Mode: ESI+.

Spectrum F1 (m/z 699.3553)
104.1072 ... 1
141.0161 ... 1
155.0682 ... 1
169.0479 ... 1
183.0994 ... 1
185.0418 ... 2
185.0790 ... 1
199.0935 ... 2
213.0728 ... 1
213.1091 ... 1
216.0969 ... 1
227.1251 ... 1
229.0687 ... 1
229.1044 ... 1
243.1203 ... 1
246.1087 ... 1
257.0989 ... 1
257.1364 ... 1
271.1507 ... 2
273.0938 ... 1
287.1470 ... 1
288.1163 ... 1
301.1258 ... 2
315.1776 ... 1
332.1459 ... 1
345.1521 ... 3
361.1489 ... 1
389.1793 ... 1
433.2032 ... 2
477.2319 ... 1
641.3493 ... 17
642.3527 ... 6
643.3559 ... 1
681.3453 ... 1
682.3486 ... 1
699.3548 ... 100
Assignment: C33H56NaO14+; most likely C33H56O14 as [M+Na]+. No structure assigned. RT 13.6 min.
Fragment ions: 141.0161 C4H6NaO4+; 155.0682 C6H12NaO3+; 183.0994 C8H16NaO3+; 185.0418 C6H10NaO5+; 199.0935 C8H16NaO4+; 213.0728 C8H14NaO5+; 227.1251 C10H20NaO4+; 229.0687 C8H14NaO6+; 229.1044 C9H18NaO5+; 243.1203 C10H20NaO5+; 257.0989 C10H18NaO6+; 257.1364 C11H22NaO5+; 271.1507 C12H24NaO5+; 273.0938 C10H18NaO7+; 287.1470 C12H24NaO6+; 301.1258 C12H22NaO7+; 315.1776 C14H28NaO6+; 345.1521 C14H26NaO8+; 361.1489 C16H25O9+; 389.1793 C18H29O9+; 433.2032 C18H34NaO10+; 641.3493 C31H54NaO12+ (C2H2O2 lost); 681.3453 C33H54NaO13+ (H2O lost); 699.3548 C33H56NaO14+ (precursor)

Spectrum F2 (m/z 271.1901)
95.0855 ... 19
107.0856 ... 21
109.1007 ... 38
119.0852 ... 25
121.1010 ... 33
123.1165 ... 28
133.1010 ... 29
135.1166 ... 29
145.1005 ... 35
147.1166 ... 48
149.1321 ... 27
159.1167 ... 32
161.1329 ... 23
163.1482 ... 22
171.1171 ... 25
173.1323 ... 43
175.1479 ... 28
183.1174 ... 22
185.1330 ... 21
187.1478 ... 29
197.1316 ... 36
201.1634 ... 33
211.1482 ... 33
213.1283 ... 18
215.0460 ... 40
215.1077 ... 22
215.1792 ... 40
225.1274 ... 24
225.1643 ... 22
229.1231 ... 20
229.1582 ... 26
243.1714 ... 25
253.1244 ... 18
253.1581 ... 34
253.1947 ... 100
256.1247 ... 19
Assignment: C15H27O4+; most likely C15H26O4 as [M+H]+. No structure assigned. A better scan would help confirm this. RT 13.7 min.
Fragment ions: 95.0855 C7H11+; 107.0856 C8H11+; 109.1007 C8H13+; 119.0852 C9H11+; 121.1010 C9H13+; 123.1165 C9H15+; 133.1010 C10H13+; 135.1166 C10H15+; 145.1005 C11H13+; 147.1166 C11H15+; 149.1321 C11H17+; 159.1167 C12H15+; 161.1329 C12H17+; 163.1482 C12H19+; 171.1171 C13H15+; 173.1323 C13H17+ (C2H10O4 lost); 175.1479 C13H19+ (C2H8O4 lost); 183.1174 C14H15+ (CH12O4 lost); 185.1330 C14H17+ (CH10O4 lost); 187.1478 C14H19+ (CH8O4 lost)

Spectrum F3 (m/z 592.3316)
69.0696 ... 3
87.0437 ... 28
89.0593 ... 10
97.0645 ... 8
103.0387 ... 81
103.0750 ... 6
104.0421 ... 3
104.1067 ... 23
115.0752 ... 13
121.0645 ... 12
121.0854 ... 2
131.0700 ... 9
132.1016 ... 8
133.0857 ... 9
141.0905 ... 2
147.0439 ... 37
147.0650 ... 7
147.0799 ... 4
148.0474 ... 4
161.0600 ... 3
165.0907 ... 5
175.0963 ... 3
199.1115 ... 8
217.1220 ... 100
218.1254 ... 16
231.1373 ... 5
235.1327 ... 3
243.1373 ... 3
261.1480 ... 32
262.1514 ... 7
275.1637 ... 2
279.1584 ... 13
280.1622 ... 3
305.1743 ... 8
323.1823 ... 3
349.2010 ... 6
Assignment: Fragments with one fitting formula: 147.0650 C6H11O4+, 133.0857 C6H13O3+, 132.1016 C6H14NO2+, 131.0700 C6H11O3+, 121.0645 C8H9O+, 115.0752 C6H11O2+, 104.1067 C5H14NO+, 103.0750 C5H11O2+, 103.0387 C4H7O3+, 97.0645 C6H9O+, 89.0593 C4H9O2+, 87.0437 C4H7O2+. Commonly read as 104.1067 (choline), though other structures fit. No formula scored well. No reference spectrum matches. RT 12.6 min.

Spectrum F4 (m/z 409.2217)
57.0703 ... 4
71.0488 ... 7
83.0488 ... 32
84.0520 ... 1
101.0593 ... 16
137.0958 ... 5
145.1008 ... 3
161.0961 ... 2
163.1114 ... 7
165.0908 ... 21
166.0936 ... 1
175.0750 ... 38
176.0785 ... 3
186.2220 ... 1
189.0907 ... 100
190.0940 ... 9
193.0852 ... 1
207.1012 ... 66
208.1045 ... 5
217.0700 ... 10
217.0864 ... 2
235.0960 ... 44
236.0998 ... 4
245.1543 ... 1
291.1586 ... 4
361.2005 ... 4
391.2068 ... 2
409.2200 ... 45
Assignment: Tentative formulas, best first: C22H33O7+ (88% of fragment height). If right, neutral C22H32O7, [M+H]+. Assuming C22H33O7+: peaks explained: 291.1586 C17H23O4+, 235.0960 C13H15O4+, 217.0700 C9H13O6+, 207.1012 C12H15O3+, 189.0907 C12H13O2+, 175.0750 C11H11O2+, 165.0908 C10H13O2+, 163.1114 C11H15O+, 137.0958 C9H13O+, 101.0593 C5H9O2+, 83.0488 C5H7O+, 71.0488 C4H7O+. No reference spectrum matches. RT 12.7 min.

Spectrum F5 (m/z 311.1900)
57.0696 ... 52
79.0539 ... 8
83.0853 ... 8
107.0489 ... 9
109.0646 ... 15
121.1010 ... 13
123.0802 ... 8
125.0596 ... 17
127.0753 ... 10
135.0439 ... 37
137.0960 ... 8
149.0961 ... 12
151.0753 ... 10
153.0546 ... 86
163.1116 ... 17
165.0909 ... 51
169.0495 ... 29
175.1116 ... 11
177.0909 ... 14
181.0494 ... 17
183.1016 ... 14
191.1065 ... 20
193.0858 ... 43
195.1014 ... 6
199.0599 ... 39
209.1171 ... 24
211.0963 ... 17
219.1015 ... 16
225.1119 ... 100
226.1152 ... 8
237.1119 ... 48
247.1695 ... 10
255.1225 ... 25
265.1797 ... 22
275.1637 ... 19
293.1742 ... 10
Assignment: Fragments with one fitting formula: 163.1116 C11H15O+, 149.0961 C10H13O+, 137.0960 C9H13O+, 123.0802 C8H11O+, 121.1010 C9H13+, 109.0646 C7H9O+, 107.0489 C7H7O+, 83.0853 C6H11+, 79.0539 C6H7+, 57.0696 C4H9+. No formula scored well. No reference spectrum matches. RT 13.9 min.

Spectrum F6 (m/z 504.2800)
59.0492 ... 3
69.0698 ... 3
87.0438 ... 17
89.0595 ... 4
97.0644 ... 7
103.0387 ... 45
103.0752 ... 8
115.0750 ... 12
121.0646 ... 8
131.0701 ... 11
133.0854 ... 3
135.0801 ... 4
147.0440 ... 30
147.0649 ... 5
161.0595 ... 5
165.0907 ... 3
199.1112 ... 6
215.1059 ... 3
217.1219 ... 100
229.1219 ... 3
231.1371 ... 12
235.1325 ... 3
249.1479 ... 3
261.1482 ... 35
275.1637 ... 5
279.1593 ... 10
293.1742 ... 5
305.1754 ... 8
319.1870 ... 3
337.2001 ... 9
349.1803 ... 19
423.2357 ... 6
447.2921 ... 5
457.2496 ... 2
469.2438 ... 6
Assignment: C24H42NO10+; most likely C24H38O10 as [M+NH4]+. No structure assigned. RT 12.3 min.
Fragment ions: 87.0438 C4H7O2+; 89.0595 C4H9O2+; 97.0644 C6H9O+; 103.0387 C4H7O3+; 103.0752 C5H11O2+; 115.0750 C6H11O2+; 121.0646 C8H9O+; 131.0701 C6H11O3+; 147.0440 C9H7O2+; 147.0649 C6H11O4+; 161.0595 C10H9O2+; 199.1112 C14H15O+; 217.1219 C14H17O2+; 231.1371 C15H19O2+; 261.1482 C16H21O3+; 275.1637 C17H23O3+; 279.1593 C16H23O4+; 293.1742 C17H25O4+; 337.2001 C19H29O5+; 423.2357 C23H35O7+ (CH7NO3 lost); 469.2438 C24H37O9+ (H2O + NH3 lost)

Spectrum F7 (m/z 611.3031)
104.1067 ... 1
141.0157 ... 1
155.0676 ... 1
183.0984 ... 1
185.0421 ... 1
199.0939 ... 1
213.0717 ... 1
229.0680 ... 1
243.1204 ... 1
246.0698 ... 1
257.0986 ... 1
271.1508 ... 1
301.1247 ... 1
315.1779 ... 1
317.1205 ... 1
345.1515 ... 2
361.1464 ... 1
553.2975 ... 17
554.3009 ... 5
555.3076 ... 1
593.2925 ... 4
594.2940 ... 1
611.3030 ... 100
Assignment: Tentative composition C29H48NaO12+. RT 13.4 min.
Fragment ions: 141.0157 C4H6NaO4+; 155.0676 C6H12NaO3+; 185.0421 C6H10NaO5+; 199.0939 C8H16NaO4+; 229.0680 C8H14NaO6+; 257.0986 C10H18NaO6+; 271.1508 C12H24NaO5+; 315.1779 C14H28NaO6+; 345.1515 C14H26NaO8+; 553.2975 C27H46NaO10+ (C2H2O2 lost); 593.2925 C29H46NaO11+ (H2O lost); 611.3030 C29H48NaO12+ (precursor)

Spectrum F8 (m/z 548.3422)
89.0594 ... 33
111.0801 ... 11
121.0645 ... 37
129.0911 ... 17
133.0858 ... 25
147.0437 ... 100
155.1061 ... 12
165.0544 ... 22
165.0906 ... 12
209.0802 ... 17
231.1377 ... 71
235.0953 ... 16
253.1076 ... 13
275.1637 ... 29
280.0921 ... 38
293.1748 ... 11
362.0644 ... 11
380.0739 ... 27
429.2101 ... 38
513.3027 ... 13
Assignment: C27H50NO10+; most likely C27H46O10 as [M+NH4]+. No structure assigned. RT 13.0 min.
Fragment ions: 89.0594 C4H9O2+; 111.0801 C7H11O+; 121.0645 C8H9O+; 129.0911 C7H13O2+; 133.0858 C6H13O3+; 147.0437 C9H7O2+; 155.1061 C9H15O2+; 165.0544 C9H9O3+; 165.0906 C10H13O2+; 209.0802 C11H13O4+; 231.1377 C15H19O2+; 235.0953 C13H15O4+; 253.1076 C13H17O5+; 275.1637 C17H23O3+; 293.1748 C17H25O4+

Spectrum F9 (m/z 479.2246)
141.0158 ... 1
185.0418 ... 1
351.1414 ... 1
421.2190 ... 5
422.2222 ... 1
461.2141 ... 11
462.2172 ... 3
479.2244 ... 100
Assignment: C23H36NaO9+; most likely C23H36O9 as [M+Na]+. No structure assigned. RT 12.8 min.
Fragment ions: 141.0158 C4H6NaO4+; 185.0418 C6H10NaO5+; 351.1414 C16H24NaO7+; 421.2190 C21H34NaO7+ (C2H2O2 lost); 461.2141 C23H34NaO8+ (H2O lost); 479.2244 C23H36NaO9+ (precursor)

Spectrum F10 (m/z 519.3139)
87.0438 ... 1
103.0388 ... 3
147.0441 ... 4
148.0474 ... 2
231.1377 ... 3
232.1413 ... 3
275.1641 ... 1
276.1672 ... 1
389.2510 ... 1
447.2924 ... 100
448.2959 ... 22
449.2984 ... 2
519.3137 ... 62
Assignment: C24H48NaO10+; most likely C24H48O10 as [M+Na]+. No structure assigned. RT 13.1 min.
Possible structures for C24H48O10 [M+Na]+ (probability): CC(O)COC(C)COC(C)COC(C)COC(C)COC(C)COC(C)COCCC(=O)O, p=22%; CC(O)COC(C)COC(C)COC(C)COC(C)COC(C)COC(C)COC(C)C(=O)O (in silico), p=4%; CCCCCCCOCCOCCOCCOCCOCCOCCOCCOCCC(=O)O, p=3%; CC(CO)OCC(C)OCC(C)OCC(C)OCC(C)OCC(C)OCC(C)OCCC(=O)O (in silico), p=3%; none of these, p=68%
Fragment ions: 447.2924 C21H44NaO8+ (C3H4O2 lost); 519.3137 C24H48NaO10+ (precursor)

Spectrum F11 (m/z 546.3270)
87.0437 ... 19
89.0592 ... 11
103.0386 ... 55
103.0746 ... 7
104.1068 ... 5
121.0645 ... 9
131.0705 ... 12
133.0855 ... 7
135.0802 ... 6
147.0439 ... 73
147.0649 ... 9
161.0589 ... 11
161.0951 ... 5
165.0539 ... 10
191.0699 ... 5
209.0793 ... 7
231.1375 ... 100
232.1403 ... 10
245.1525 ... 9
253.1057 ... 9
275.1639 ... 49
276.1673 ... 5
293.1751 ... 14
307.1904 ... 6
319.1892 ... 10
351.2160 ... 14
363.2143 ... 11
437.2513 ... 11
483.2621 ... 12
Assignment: Tentative composition C27H48NO10+. RT 13.1 min.
Fragment ions: 87.0437 C4H7O2+; 89.0592 C4H9O2+; 103.0386 C4H7O3+; 103.0746 C5H11O2+; 104.1068 C5H14NO+; 121.0645 C8H9O+; 131.0705 C6H11O3+; 133.0855 C6H13O3+; 135.0802 C9H11O+; 147.0439 C9H7O2+; 147.0649 C6H11O4+; 161.0589 C10H9O2+; 161.0951 C11H13O+; 165.0539 C9H9O3+; 191.0699 C11H11O3+; 231.1375 C15H19O2+; 245.1525 C16H21O2+; 275.1639 C17H23O3+; 293.1751 C17H25O4+; 307.1904 C18H27O4+; 351.2160 C20H31O5+; 437.2513 C24H37O7+

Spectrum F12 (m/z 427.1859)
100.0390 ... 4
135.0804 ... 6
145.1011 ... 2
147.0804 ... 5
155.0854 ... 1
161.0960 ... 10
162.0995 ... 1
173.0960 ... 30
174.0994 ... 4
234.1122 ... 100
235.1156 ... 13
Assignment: Likely CC(C)(c1ccc(OCC2CNC(=O)O2)cc1)c1ccc(OCC2CNC(=O)O2)cc1 (C23H26N2O6, [M+H]+). RT 13.2 min.
Possible structures for C23H26N2O6 [M+H]+ (probability): CC(C)(c1ccc(OCC2CNC(=O)O2)cc1)c1ccc(OCC2CNC(=O)O2)cc1, p=72%; none of these, p=28%
Fragment ions: 135.0804 C9H11O+; 147.0804 C10H11O+; 161.0960 C11H13O+; 173.0960 C12H13O+; 234.1122 C13H16NO3+ (piece *C(C)(C)c1ccc(OCC2CNC(=O)O2)cc1)

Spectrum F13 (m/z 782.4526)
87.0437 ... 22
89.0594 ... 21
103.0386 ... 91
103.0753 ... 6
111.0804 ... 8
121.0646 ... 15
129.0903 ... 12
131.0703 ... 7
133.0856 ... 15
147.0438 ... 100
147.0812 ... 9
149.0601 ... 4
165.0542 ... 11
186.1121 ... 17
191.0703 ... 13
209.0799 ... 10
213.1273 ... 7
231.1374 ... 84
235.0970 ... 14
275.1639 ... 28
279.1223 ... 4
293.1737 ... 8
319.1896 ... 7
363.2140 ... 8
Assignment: Fragments with one fitting formula: 133.0856 C6H13O3+, 131.0703 C6H11O3+, 121.0646 C8H9O+, 111.0804 C7H11O+, 103.0753 C5H11O2+, 103.0386 C4H7O3+, 89.0594 C4H9O2+, 87.0437 C4H7O2+. Commonly read as 89.0594 (polyethylene glycol unit), though other structures fit. No formula scored well. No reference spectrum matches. RT 13.8 min.

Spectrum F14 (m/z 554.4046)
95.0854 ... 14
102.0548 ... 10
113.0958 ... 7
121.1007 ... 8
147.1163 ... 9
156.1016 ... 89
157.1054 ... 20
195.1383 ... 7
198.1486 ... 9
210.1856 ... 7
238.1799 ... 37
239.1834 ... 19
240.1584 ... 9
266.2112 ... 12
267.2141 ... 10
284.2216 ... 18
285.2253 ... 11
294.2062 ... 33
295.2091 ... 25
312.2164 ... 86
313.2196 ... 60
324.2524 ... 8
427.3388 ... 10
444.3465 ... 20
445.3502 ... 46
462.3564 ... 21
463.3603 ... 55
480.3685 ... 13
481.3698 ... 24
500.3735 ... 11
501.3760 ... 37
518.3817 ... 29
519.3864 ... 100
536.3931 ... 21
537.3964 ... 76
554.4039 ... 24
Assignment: C31H56NO7+; most likely C31H55NO7 as [M+H]+. No structure assigned. RT 12.5 min.
Fragment ions: 95.0854 C7H11+; 102.0548 C4H8NO2+; 113.0958 C7H13O+; 121.1007 C9H13+; 147.1163 C11H15+; 156.1016 C8H14NO2+; 195.1383 C12H19O2+; 198.1486 C11H20NO2+; 210.1856 C13H24NO+; 238.1799 C14H24NO2+; 240.1584 C13H22NO3+; 266.2112 C16H28NO2+; 284.2216 C16H30NO3+; 294.2062 C17H28NO3+; 312.2164 C17H30NO4+; 324.2524 C19H34NO3+; 444.3465 C28H46NO3+; 445.3502 C25H49O6+; 462.3564 C28H48NO4+ (C3H8O3 lost); 480.3685 C28H50NO5+ (C3H6O2 lost); 500.3735 C31H50NO4+ (3 H2O lost); 501.3760 C28H53O7+ (C3H3N lost); 518.3817 C31H52NO5+ (2 H2O lost); 536.3931 C31H54NO6+ (H2O lost); 554.4039 C31H56NO7+ (precursor)

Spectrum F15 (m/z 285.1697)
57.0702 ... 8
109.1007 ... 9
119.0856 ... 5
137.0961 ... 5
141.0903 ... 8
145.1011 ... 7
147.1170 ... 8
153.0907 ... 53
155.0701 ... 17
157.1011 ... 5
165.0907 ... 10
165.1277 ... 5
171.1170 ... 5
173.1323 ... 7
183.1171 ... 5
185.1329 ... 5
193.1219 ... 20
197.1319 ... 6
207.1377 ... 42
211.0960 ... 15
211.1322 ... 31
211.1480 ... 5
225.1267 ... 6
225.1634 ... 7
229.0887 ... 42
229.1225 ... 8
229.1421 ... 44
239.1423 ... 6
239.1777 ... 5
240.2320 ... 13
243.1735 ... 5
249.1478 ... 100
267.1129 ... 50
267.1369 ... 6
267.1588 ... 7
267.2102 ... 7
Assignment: Tentatively Dihydroartemisinin, CC1CCC2C(C)C(O)OC3OC4(C)CCC1C32OO4 or a related isomer (C15H24O5, [M+H]+). RT 12.8 min.
Possible structures for C15H24O5 [M+H]+ (probability): Dihydroartemisinin, CC1CCC2C(C)C(O)OC3OC4(C)CCC1C32OO4, p=24%; CC1CCC2C(C)CCC3C(C)C(=O)OC(O1)C23OO, p=7%; none of these, p=69%
Fragment ions: 57.0702 C4H9+; 109.1007 C8H13+; 119.0856 C9H11+; 137.0961 C9H13O+; 141.0903 C8H13O2+; 145.1011 C11H13+; 147.1170 C11H15+; 153.0907 C9H13O2+; 155.0701 C8H11O3+; 157.1011 C12H13+; 165.0907 C10H13O2+; 165.1277 C11H17O+; 171.1170 C13H15+; 173.1323 C13H17+; 183.1171 C14H15+; 185.1329 C14H17+; 193.1219 C12H17O2+ (C3H8O3 lost); 207.1377 C13H19O2+ (C2H6O3 lost); 211.0960 C11H15O4+ (C4H10O lost); 211.1322 C12H19O3+ (C3H6O2 lost); 249.1478 C15H21O3+ (2 H2O lost); 267.1588 C15H23O4+ (H2O lost)

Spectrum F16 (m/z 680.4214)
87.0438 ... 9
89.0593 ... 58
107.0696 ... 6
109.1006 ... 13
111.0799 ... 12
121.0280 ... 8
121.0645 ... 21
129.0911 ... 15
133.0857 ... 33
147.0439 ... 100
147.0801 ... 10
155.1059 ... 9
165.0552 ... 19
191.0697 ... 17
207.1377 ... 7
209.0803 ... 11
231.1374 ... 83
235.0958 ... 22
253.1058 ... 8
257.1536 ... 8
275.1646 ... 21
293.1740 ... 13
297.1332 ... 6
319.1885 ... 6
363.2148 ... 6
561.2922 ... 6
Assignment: Fragments with one fitting formula: 133.0857 C6H13O3+, 129.0911 C7H13O2+, 121.0645 C8H9O+, 111.0799 C7H11O+, 109.1006 C8H13+, 107.0696 C4H11O3+, 89.0593 C4H9O2+, 87.0438 C4H7O2+. Commonly read as 133.0857 (polyethylene glycol unit), 89.0593 (polyethylene glycol unit), though other structures fit. No formula scored well. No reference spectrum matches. RT 13.4 min.

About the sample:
Sample origin: Ostreopsis
Instrument: LTQ Orbitrap Elite
Study design: Non-targeted LC-MS/MS of the exometabolome of an Ostreopsis dinoflagellate culture. Supernatant was extracted on PPL cartridges at pH 2 and pH 8 and compared with blanks and a palytoxin standard.
Sample metadata: extract: PPL solid phase extraction at pH 8; material: culture supernatant
Project: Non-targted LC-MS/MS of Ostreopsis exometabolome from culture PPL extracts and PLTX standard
